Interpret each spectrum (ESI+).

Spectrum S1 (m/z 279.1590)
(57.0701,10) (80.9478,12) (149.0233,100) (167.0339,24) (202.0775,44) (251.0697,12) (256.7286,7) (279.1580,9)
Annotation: Tentatively MEHP, CCCCC(CC)COC(=O)c1ccccc1C(=O)O (C16H22O4, [M+H]+). RT 28.4 min. Collision energy 21.
Chance of each structure for C16H22O4 [M+H]+: MEHP, CCCCC(CC)COC(=O)c1ccccc1C(=O)O 0.63; Octyl hydrogen phthalate, CCCCCCCCOC(=O)c1ccccc1C(=O)O 0.04; other 0.33
Fragment ions: 279.1580 precursor; 167.0339 C8H7O4+ (loss of C8H16); 149.0233 C8H5O3+ (loss of C8H18O); 57.0701 C4H9+

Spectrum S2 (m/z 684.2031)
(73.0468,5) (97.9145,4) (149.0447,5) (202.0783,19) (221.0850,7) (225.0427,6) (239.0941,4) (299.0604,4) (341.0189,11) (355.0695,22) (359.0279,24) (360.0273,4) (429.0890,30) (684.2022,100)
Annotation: Reads as siloxane background ion. RT 28.4 min. Collision energy 21.

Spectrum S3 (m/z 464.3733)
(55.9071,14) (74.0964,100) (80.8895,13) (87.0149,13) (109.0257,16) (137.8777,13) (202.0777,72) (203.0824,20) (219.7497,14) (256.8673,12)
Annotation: Ion formula probably C28H50NO4+. A better scan would help confirm this. RT 28.4 min. Collision energy 21.

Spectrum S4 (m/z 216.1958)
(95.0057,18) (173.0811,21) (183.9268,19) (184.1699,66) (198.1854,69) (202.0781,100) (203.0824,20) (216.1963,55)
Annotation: Composition C12H26NO2+; not identified further. RT 28.4 min. Collision energy 21.

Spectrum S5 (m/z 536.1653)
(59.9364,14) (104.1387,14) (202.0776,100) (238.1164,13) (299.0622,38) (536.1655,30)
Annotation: Reads as siloxane background ion. A better scan would help confirm this. RT 28.4 min. Collision energy 21.

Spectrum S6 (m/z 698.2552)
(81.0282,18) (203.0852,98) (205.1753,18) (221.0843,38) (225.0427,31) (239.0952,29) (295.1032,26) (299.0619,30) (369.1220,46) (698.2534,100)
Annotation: Reads as siloxane background ion. A better scan would help confirm this. RT 28.4 min. Collision energy 21.

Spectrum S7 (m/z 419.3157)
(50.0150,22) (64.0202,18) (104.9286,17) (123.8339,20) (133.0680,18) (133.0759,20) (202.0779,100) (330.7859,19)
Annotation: Ion formula probably C26H43O4+. A better scan would help confirm this. RT 28.4 min. Collision energy 21.

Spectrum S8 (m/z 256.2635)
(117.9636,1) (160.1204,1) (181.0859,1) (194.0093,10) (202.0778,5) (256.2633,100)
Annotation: Ion formula probably C16H34NO+. May be an in-source fragment. RT 28.4 min. Collision energy 21.

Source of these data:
Species: Homo sapiens; human cytomegalovirus
Acquired on: Thermo Orbitrap Exploris 240
Sample metadata: dose: 100 ug/mL; time: 72 hours post infection; strain: primary human foreskin fibroblasts (HFF); treatment: HCMV infection with phosphonoacetic acid; material: cultured primary fibroblast cells; method: positive mode, reversed phase C18
Data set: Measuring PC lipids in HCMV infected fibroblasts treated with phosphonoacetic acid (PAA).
